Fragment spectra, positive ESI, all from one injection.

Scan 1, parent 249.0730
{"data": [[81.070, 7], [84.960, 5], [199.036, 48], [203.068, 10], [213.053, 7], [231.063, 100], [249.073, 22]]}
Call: Tentatively Genipin, COC(=O)C1=COC(O)C2C(CO)=CCC12 (C11H14O5, [M+Na]+). Likely class: Prenol lipids. Confidence 0.58. It comes off at 254 s.
Candidates for C11H14O5 [M+Na]+, with the chance of each: 0.58 Genipin, COC(=O)C1=COC(O)C2C(CO)=CCC12 | 0.07 COC(=O)C1=C2CCC(C)=C2C(O)OC1O | 0.35 other
Fragment ions: 81.070: C6H9+ | 203.068: C10H12NaO3+ (loss of CH2O2) | 231.063: C11H12NaO4+ (loss of H2O) | 249.073: precursor

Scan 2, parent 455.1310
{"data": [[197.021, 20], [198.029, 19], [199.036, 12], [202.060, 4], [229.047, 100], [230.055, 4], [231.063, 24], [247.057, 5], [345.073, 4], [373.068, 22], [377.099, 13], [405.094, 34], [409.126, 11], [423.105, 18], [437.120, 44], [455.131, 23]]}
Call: Tentative composition C22H24NaO9+. Confidence 0.66. It comes off at 259 s.
Fragment ions: 197.021: C10H6NaO3+ | 198.029: C10H7NaO3+• | 199.036: C10H8NaO3+ | 229.047: C11H10NaO4+ | 231.063: C11H12NaO4+ | 377.099: C20H18NaO6+ (loss of C2H6O3) | 409.126: C21H22NaO7+ (loss of CH2O2) | 423.105: C21H20NaO8+ (loss of CH4O) | 437.120: C22H22NaO8+ (loss of H2O) | 455.131: precursor

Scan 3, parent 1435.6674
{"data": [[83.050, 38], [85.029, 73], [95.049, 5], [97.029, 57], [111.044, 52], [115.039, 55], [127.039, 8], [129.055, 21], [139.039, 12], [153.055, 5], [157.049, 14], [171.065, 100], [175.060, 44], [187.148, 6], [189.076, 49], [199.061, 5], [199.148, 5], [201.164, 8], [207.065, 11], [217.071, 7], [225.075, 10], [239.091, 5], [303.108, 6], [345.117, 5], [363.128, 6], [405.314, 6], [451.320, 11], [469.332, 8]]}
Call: Small ions: 139.039 C7H7O3+, 129.055 C6H9O3+, 127.039 C6H7O3+, 115.039 C5H7O3+, 111.044 C6H7O2+, 97.029 C5H5O2+, 85.029 C4H5O2+, 83.050 C5H7O+. No formula scored well. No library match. It comes off at 246 s.

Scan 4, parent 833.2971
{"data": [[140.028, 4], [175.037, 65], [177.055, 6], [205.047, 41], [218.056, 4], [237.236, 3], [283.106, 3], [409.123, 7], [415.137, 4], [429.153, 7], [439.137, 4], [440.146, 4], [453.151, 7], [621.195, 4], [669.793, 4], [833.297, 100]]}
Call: Ion C42H50NaO16+, likely [M+Na]+ of C42H50O16; structure open. Confidence 0.80. It comes off at 257 s.
Candidates for C42H50O16 [M+Na]+, with the chance of each: 0.22 COc1cc(C(O)C(CO)Oc2c(OC)cc(C3OCC4C(c5cc(OC)c(OC(CO)C(O)c6ccc(O)c(OC)c6)c(OC)c5)OCC34)cc2OC)ccc1O | 0.06 COc1cc(C(O)C(CO)Oc2ccc(C(O)C(CO)Oc3c(OC)cc(C4OCC5C(c6cc(OC)c(O)c(OC)c6)OCC45)cc3OC)cc2OC)ccc1O | 0.05 COc1cc(C(O)C(CO)Oc2c(OC)cc(C(O)C(CO)Oc3c(OC)cc(C4Oc5c(OC)cc(C=CCO)cc5C4CO)cc3OC)cc2OC)ccc1O | 0.04 COc1cc(C(O)C(CO)Oc2c(OC)cc(C3OCC4C(c5cc(OC)c(OC(CO)C(O)c6cccc(O)c6OC)c(OC)c5)OCC34)cc2OC)ccc1O | 0.63 other
Fragment ions: 175.037: C8H8NaO3+ | 177.055: C10H9O3+ | 205.047: C9H10NaO4+ | 409.123: C30H17O2+ | 415.137: C20H24NaO8+ | 429.153: C21H26NaO8+ | 439.137: C22H24NaO8+ | 453.151: C32H21O3+ | 621.195: C31H34NaO12+ | 833.297: precursor

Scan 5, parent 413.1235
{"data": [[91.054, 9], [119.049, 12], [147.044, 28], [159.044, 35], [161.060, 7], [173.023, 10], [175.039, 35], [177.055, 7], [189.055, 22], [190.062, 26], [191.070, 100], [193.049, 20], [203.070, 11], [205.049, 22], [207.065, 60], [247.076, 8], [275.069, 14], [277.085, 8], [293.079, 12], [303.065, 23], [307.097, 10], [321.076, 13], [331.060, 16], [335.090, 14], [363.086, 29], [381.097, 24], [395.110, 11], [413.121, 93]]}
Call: Possibly a dimer of the ion at 207.065. Small ions: 91.054 C7H7+. No formula scored well. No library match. It comes off at 243 s.

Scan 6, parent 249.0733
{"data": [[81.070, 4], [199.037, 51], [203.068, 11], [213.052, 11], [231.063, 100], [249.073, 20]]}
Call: Tentatively Genipin, COC(=O)C1=COC(O)C2C(CO)=CCC12 (C11H14O5, [M+Na]+). Likely class: Prenol lipids. Confidence 0.58. It comes off at 249 s.
Candidates for C11H14O5 [M+Na]+, with the chance of each: 0.58 Genipin, COC(=O)C1=COC(O)C2C(CO)=CCC12 | 0.07 COC(=O)C1=C2CCC(C)=C2C(O)OC1O | 0.35 other
Fragment ions: 203.068: C10H12NaO3+ (loss of CH2O2) | 231.063: C11H12NaO4+ (loss of H2O) | 249.073: precursor

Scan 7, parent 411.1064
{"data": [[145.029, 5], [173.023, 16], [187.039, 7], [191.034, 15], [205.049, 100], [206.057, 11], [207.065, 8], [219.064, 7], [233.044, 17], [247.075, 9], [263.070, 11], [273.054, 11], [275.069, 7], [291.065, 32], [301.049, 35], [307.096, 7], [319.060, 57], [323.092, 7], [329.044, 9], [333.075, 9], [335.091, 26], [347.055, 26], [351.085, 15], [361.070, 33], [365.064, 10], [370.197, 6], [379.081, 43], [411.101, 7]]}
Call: Tentative composition C22H19O8+. Confidence 0.52. It comes off at 262 s.
Fragment ions: 145.029: C9H5O2+ | 187.039: C11H7O3+ | 191.034: C10H7O4+ | 205.049: C11H9O4+ | 206.057: C11H10O4+• | 207.065: C11H11O4+ | 233.044: C12H9O5+ | 263.070: C17H11O3+ | 291.065: C18H11O4+ | 307.096: C19H15O4+ | 319.060: C19H11O5+ (loss of C3H8O3) | 323.092: C19H15O5+ (loss of C3H4O3) | 333.075: C20H13O5+ (loss of C2H6O3) | 335.091: C20H15O5+ (loss of C2H4O3) | 347.055: C20H11O6+ (loss of C2H8O2) | 361.070: C21H13O6+ (loss of CH6O2) | 379.081: C21H15O7+ (loss of CH4O)

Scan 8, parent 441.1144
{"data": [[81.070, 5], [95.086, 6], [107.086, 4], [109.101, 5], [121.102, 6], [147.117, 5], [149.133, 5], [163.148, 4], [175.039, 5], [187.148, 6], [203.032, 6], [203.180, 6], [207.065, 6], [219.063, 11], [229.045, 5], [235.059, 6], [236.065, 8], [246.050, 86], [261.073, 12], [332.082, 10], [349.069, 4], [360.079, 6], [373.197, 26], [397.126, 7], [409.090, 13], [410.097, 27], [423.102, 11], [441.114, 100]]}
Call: Mass differences fit CH4O to 409.090. Small ions: 149.133 C11H17+, 147.117 C11H15+, 121.102 C9H13+, 109.101 C8H13+, 107.086 C8H11+, 95.086 C7H11+, 81.070 C6H9+. No formula scored well. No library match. It comes off at 253 s.

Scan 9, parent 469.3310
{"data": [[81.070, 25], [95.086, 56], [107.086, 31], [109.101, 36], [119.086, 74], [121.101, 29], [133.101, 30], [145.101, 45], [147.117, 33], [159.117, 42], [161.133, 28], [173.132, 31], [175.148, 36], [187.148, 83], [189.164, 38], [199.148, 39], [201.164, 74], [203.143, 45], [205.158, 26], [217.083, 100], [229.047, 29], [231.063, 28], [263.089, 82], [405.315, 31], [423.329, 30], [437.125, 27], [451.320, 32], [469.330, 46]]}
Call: Composition C30H45O4+; not identified further. Likely class: Prenol lipids. Confidence 1.00. It comes off at 255 s.
Fragment ions: 81.070: C6H9+ | 95.086: C7H11+ | 107.086: C8H11+ | 109.101: C8H13+ | 119.086: C9H11+ | 121.101: C9H13+ | 133.101: C10H13+ | 145.101: C11H13+ | 147.117: C11H15+ | 159.117: C12H15+ | 161.133: C12H17+ | 173.132: C13H17+ | 175.148: C13H19+ | 187.148: C14H19+ | 189.164: C14H21+ | 199.148: C15H19+ | 201.164: C15H21+ | 203.143: C14H19O+ | 205.158: C14H21O+ | 405.315: C29H41O+ (loss of CH2O2 + H2O) | 451.320: C30H43O3+ (loss of H2O) | 469.330: precursor

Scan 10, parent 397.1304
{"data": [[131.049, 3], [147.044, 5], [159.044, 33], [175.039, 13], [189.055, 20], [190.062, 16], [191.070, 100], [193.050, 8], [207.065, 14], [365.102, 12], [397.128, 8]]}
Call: Tentative composition C22H21O7+. Confidence 0.77. It comes off at 248 s.
Fragment ions: 147.044: C9H7O2+ | 159.044: C10H7O2+ | 175.039: C10H7O3+ | 189.055: C11H9O3+ | 190.062: C11H10O3+• | 191.070: C11H11O3+ | 193.050: C10H9O4+ | 207.065: C11H11O4+ | 365.102: C21H17O6+ (loss of CH4O) | 397.128: precursor

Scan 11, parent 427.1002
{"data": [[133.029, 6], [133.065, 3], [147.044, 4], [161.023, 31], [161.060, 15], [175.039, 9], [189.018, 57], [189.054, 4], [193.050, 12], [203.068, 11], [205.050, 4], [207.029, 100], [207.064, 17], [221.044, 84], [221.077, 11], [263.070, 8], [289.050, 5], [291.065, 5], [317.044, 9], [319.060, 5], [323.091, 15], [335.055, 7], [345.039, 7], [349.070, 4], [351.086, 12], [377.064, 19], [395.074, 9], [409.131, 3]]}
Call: Formula candidates: C20H20NaO9+ 0.12. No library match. It comes off at 258 s.

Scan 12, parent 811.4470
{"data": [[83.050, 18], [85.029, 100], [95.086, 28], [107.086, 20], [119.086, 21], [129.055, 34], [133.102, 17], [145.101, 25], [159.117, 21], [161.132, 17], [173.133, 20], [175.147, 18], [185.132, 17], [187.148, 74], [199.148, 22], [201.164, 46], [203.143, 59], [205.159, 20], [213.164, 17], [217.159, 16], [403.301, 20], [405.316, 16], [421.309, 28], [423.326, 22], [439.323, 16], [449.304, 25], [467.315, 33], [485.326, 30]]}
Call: Ion C42H67O15+, likely [M+H]+ of C42H66O15; structure open. Likely class: Prenol lipids. Confidence 0.88. It comes off at 244 s.
Fragment ions: 83.050: C5H7O+ | 85.029: C4H5O2+ | 95.086: C7H11+ | 107.086: C8H11+ | 119.086: C9H11+ | 129.055: C6H9O3+ | 133.102: C10H13+ | 145.101: C11H13+ | 159.117: C12H15+ | 161.132: C12H17+ | 173.133: C13H17+ | 187.148: C14H19+ | 199.148: C15H19+ | 201.164: C15H21+ | 203.143: C14H19O+ | 205.159: C14H21O+ | 213.164: C16H21+ | 217.159: C15H21O+ | 403.301: C29H39O+ | 405.316: C29H41O+ | 421.309: C29H41O2+ | 423.326: C29H43O2+ | 439.323: C29H43O3+ | 449.304: C30H41O3+ | 467.315: C30H43O4+ | 485.326: C30H45O5+

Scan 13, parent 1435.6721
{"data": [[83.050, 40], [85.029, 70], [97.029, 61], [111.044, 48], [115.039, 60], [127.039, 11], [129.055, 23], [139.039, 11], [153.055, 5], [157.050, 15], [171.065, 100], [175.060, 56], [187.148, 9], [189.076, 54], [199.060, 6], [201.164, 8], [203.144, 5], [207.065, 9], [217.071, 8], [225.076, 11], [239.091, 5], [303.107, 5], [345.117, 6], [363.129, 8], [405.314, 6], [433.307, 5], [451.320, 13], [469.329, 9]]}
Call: Small ions: 153.055 C8H9O3+, 139.039 C7H7O3+, 129.055 C6H9O3+, 127.039 C6H7O3+, 115.039 C5H7O3+, 111.044 C6H7O2+, 97.029 C5H5O2+, 85.029 C4H5O2+, 83.050 C5H7O+. No formula scored well. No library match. It comes off at 246 s.

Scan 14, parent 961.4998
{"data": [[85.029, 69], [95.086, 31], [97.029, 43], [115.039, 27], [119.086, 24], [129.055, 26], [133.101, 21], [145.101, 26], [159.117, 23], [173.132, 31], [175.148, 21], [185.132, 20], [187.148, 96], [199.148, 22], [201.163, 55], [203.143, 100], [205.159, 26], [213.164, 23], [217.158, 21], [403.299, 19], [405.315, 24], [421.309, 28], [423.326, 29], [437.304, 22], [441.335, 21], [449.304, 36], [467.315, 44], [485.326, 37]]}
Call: [M+H]+ of C47H76O20; a weak lead is CC1OC(OC2C(OC(=O)C34CCC(C)(C)CC3C3=CCC5C6(C)CC(O)C(OC7OC(CO)C(O)C(O)C7O)C(C)(CO)C6C(O)CC5(C)C3(C)CC4O)OCC(O)C2O)C(O)C(O)C1O or something close to it. Confidence 0.51. It comes off at 244 s.
Fragment ions: 85.029: C4H5O2+ | 95.086: C7H11+ | 97.029: C5H5O2+ | 115.039: C5H7O3+ | 119.086: C9H11+ | 129.055: C6H9O3+ | 133.101: C10H13+ | 145.101: C11H13+ | 159.117: C12H15+ | 173.132: C13H17+ | 175.148: C13H19+ | 185.132: C14H17+ | 187.148: C14H19+ | 199.148: C15H19+ | 201.163: C15H21+ | 203.143: C14H19O+ | 205.159: C14H21O+ | 213.164: C16H21+ | 217.158: C15H21O+ | 405.315: C29H41O+ | 423.326: C29H43O2+ | 449.304: C30H41O3+ | 467.315: C30H43O4+ | 485.326: C30H45O5+

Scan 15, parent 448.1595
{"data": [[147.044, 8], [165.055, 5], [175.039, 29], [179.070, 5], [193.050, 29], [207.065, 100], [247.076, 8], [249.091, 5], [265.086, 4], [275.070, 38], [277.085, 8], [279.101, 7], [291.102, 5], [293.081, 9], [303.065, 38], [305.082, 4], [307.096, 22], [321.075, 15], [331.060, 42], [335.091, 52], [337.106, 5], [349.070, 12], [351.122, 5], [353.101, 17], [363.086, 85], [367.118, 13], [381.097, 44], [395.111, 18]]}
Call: Tentative composition C22H26NO9+. This ion alone may not settle the call. Confidence 0.73. It comes off at 254 s.
Fragment ions: 147.044: C9H7O2+ | 165.055: C9H9O3+ | 175.039: C10H7O3+ | 179.070: C10H11O3+ | 193.050: C10H9O4+ | 207.065: C11H11O4+ | 249.091: C17H13O2+ | 265.086: C17H13O3+ | 279.101: C18H15O3+ | 291.102: C19H15O3+ | 305.082: C19H13O4+ | 321.075: C19H13O5+ | 331.060: C20H11O5+ | 335.091: C20H15O5+ | 349.070: C20H13O6+ (loss of C2H13NO3) | 351.122: C21H19O5+ (loss of CH7NO4) | 363.086: C21H15O6+ (loss of CH11NO3) | 367.118: C21H19O6+ (loss of CH7NO3) | 381.097: C21H17O7+ (loss of CH9NO2)

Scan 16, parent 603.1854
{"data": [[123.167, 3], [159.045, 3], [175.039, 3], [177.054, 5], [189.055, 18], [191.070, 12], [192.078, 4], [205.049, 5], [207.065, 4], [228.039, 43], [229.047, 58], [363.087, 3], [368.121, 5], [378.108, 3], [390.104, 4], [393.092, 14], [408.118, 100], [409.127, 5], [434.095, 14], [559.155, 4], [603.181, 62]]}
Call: Tentative composition C31H32NaO11+. A better scan would help confirm this. Confidence 0.74. It comes off at 261 s.
Candidates for C31H32O11 [M+Na]+, with the chance of each: 0.10 COc1cc(C(=O)C(CO)Oc2c(OC)cc(C3Oc4c(OC)cc(C=CC=O)cc4C3CO)cc2OC)ccc1O (in silico) | 0.90 other
Fragment ions: 177.054: C10H9O3+ | 189.055: C11H9O3+ | 191.070: C11H11O3+ | 205.049: C11H9O4+ | 207.065: C11H11O4+ | 228.039: C11H9NaO4+• | 229.047: C11H10NaO4+ | 408.118: C21H21NaO7+• | 409.127: C21H22NaO7+ | 603.181: precursor

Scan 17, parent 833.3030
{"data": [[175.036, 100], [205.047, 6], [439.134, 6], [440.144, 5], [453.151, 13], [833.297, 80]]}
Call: Ion C42H50NaO16+, likely [M+Na]+ of C42H50O16; structure open. Confidence 0.84. It comes off at 259 s.
Candidates for C42H50O16 [M+Na]+, with the chance of each: 0.22 COc1cc(C(O)C(CO)Oc2c(OC)cc(C3OCC4C(c5cc(OC)c(OC(CO)C(O)c6ccc(O)c(OC)c6)c(OC)c5)OCC34)cc2OC)ccc1O | 0.06 COc1cc(C(O)C(CO)Oc2ccc(C(O)C(CO)Oc3c(OC)cc(C4OCC5C(c6cc(OC)c(O)c(OC)c6)OCC45)cc3OC)cc2OC)ccc1O | 0.05 COc1cc(C(O)C(CO)Oc2c(OC)cc(C(O)C(CO)Oc3c(OC)cc(C4Oc5c(OC)cc(C=CCO)cc5C4CO)cc3OC)cc2OC)ccc1O | 0.04 COc1cc(C(O)C(CO)Oc2c(OC)cc(C3OCC4C(c5cc(OC)c(OC(CO)C(O)c6cccc(O)c6OC)c(OC)c5)OCC34)cc2OC)ccc1O | 0.63 other
Fragment ions: 175.036: C8H8NaO3+ | 205.047: C9H10NaO4+ | 439.134: C31H19O3+ | 453.151: C23H26NaO8+ | 833.297: precursor

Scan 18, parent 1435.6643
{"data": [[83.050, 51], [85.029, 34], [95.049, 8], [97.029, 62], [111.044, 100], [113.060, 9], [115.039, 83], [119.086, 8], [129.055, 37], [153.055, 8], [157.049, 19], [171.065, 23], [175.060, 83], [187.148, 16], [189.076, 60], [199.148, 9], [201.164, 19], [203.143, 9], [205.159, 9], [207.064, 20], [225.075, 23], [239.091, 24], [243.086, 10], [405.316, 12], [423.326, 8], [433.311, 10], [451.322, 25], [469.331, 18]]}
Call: Small ions: 153.055 C8H9O3+, 129.055 C6H9O3+, 119.086 C9H11+, 115.039 C5H7O3+, 113.060 C6H9O2+, 111.044 C6H7O2+, 97.029 C5H5O2+, 95.049 C6H7O+, 85.029 C4H5O2+, 83.050 C5H7O+. No formula scored well. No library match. It comes off at 241 s.

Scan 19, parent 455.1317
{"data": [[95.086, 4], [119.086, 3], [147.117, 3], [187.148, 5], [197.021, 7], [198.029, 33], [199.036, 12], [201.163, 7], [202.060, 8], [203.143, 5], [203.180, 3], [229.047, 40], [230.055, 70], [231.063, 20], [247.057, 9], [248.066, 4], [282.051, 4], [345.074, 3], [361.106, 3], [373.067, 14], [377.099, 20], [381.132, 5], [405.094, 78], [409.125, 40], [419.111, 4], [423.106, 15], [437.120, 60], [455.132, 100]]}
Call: Tentative composition C22H24NaO9+. This ion alone may not settle the call. Confidence 0.81. It comes off at 241 s.
Fragment ions: 95.086: C7H11+ | 119.086: C9H11+ | 187.148: C14H19+ | 197.021: C10H6NaO3+ | 198.029: C10H7NaO3+• | 199.036: C10H8NaO3+ | 201.163: C15H21+ | 203.143: C14H19O+ | 229.047: C11H10NaO4+ | 230.055: C11H11NaO4+• | 231.063: C11H12NaO4+ | 247.057: C11H12NaO5+ | 377.099: C20H18NaO6+ (loss of C2H6O3) | 381.132: C20H22NaO6+ (loss of C2H2O3) | 409.125: C21H22NaO7+ (loss of CH2O2) | 423.106: C21H20NaO8+ (loss of CH4O) | 437.120: C22H22NaO8+ (loss of H2O) | 455.132: precursor

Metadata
Organism or sample type: Stachytarpheta cayennensis
Acquired on: Q Exactive
Preparation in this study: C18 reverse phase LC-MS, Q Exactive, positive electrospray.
Run details: material: plant; method: C18 reverse phase, positive mode, Q Exactive; extract: methanol-water (4:1); latitude and longitude as deposited: 21.64 N, 158.06 W
Title: Waimea Supertransect Metabolomics samples
Accession: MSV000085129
